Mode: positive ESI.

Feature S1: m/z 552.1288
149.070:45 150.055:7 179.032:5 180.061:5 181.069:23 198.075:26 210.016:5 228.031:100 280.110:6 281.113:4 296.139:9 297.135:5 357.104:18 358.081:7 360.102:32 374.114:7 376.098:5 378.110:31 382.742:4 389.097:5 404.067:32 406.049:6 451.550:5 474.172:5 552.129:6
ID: Best ion formula, uncertain: C23H26N3O11S+. Likely class: Benzimidazoles. RT 158 s.
Peaks:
  149.070 C8H9N2O+
  150.055 C8H8NO2+
  180.061 C4H10N3O5+
  181.069 C6H13O6+
  198.075 C9H12NO4+
  228.031 C9H10NO4S+
  552.129 C23H26N3O11S+ (precursor)
Candidates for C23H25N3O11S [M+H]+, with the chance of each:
  COc1ccc2nc(S(=O)Cc3ncc(C(=O)O)c(OC)c3C)n(C3OC(C(=O)O)C(O)C(O)C3O)c2c1 (in silico) (0.14)
  something else (0.86)

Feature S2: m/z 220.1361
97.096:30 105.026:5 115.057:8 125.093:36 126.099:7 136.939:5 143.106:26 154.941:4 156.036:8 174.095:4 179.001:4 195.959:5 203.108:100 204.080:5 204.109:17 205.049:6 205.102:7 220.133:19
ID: Best ion formula, uncertain: C10H22NO2S+. This ion alone may not settle the call. RT 168 s.
Peaks:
  115.057 C6H11S+ loss of C4H11NO2
  143.106 C8H15O2+ loss of C2H7NS
  174.095 C8H16NOS+ loss of C2H6O
  203.108 C10H19O2S+ loss of NH3

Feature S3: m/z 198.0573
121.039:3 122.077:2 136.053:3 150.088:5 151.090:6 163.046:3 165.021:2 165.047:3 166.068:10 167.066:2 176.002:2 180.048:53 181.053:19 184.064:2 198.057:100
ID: Best ion formula, uncertain: C9H12NO2S+. RT 163 s.
Peaks:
  180.048 C9H10NOS+ loss of H2O
  198.057 C9H12NO2S+ (precursor)

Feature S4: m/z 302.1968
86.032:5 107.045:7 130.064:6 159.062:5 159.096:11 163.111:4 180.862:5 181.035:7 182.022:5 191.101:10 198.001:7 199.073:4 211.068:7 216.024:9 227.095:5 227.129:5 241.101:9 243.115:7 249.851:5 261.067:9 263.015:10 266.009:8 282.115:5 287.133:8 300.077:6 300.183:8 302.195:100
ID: Best ion formula, uncertain: C15H28NO5+. A better scan would help confirm this. RT 162 s.

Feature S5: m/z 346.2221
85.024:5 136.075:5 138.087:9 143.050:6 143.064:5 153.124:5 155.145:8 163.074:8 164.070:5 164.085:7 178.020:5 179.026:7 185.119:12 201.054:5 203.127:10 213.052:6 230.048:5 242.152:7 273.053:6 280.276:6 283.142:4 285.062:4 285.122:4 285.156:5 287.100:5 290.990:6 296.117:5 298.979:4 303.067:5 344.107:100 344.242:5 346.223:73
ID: The ion is C17H32NO6+. A better scan would help confirm this. RT 162 s.

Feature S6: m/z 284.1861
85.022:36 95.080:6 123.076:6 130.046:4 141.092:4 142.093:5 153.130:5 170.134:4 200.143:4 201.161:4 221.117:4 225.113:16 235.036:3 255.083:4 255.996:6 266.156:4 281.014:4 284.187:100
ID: Best ion formula, uncertain: C15H26NO4+. A better scan would help confirm this. RT 158 s.

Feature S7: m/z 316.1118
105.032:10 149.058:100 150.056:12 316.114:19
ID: Likely formula C16H17N3O2S ([M+H]+, ion C16H18N3O2S+). Likely class: Benzimidazoles. A better scan would help confirm this. RT 163 s.
Peaks:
  149.058 C9H9O2+ loss of C7H9N3S
  150.056 C5H12NO2S+ loss of C11H6N2
Candidates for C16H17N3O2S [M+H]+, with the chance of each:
  Omeprazole 4-desmethylthioether, COc1ccc2nc(SCc3[nH]cc(C)c(=O)c3C)[nH]c2c1 (0.30)
  something else (0.70)

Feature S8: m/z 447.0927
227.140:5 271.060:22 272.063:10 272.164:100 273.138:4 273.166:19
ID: The ion is C21H19O11+. A better scan would help confirm this. Much of the strong signal is not assigned to this ion. RT 166 s.

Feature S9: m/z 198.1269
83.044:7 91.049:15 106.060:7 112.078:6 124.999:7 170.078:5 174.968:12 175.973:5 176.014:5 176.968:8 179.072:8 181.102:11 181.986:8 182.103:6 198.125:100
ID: Best ion formula, uncertain: C14H16N+. RT 158 s.

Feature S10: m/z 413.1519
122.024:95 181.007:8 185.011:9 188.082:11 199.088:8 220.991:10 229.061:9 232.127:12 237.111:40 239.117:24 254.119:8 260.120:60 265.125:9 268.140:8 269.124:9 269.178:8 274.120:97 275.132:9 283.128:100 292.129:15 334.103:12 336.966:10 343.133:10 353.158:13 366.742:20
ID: Tentative formulas, best first: C22H25N2O4S+ (92% of fragment height). RT 166 s.

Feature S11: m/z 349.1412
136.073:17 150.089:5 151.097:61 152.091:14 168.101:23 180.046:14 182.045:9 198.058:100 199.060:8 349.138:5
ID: Best ion formula, uncertain: C20H22NaO4+. This ion alone may not settle the call. Much of the strong signal is not assigned to this ion. RT 163 s.

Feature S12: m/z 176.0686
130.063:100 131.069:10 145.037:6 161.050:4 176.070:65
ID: The ion is C10H10NO2+. A better scan would help confirm this. RT 167 s.

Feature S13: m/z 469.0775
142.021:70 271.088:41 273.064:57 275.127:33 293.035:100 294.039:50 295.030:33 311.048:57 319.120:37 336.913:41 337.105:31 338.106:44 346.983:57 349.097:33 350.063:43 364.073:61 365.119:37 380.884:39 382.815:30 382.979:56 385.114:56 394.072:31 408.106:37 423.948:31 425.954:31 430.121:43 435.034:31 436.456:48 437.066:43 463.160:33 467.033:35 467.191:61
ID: The ion is C21H18NaO11+. This ion alone may not settle the call. RT 165 s.

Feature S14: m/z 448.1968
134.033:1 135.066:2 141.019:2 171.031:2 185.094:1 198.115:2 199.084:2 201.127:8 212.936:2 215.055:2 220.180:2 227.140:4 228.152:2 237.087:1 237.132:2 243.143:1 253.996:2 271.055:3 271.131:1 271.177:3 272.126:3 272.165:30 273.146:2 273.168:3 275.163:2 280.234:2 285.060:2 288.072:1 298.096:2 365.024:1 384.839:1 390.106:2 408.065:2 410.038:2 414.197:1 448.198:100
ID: Best ion formula, uncertain: C23H30NO8+. A better scan would help confirm this. RT 162 s.
Peaks:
  135.066 C5H11O4+
  141.019 C6H5O4+
  185.094 C13H13O+
  201.127 C14H17O+
  215.055 C9H11O6+
  227.140 C16H19O+
  237.132 C10H21O6+
  271.131 C17H19O3+ loss of C6H11NO5
  272.126 C16H18NO3+ loss of C7H12O5
  272.165 C17H22NO2+ loss of C6H8O6
  273.146 C17H21O3+ loss of C6H9NO5
  275.163 C17H23O3+ loss of C6H7NO5
  285.060 C12H13O8+ loss of C11H17N
  288.072 C11H14NO8+ loss of C12H16
  448.198 C23H30NO8+ (precursor)

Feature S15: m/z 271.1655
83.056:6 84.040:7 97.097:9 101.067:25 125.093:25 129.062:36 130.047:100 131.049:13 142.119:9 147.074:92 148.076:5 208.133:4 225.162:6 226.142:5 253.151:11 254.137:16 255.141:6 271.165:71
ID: The ion is C13H23N2O4+. A better scan would help confirm this. RT 167 s.

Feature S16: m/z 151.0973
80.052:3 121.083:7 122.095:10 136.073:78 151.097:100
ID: Best ion formula, uncertain: C7H11N4+. RT 164 s.

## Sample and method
Source: Homo sapiens
Mass spectrometer: maXis
Study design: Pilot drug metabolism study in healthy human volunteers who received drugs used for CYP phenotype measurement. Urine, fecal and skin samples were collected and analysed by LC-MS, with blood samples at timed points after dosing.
Material: urine
Clinical group: healthy
Project: DrugMetabolism
MassIVE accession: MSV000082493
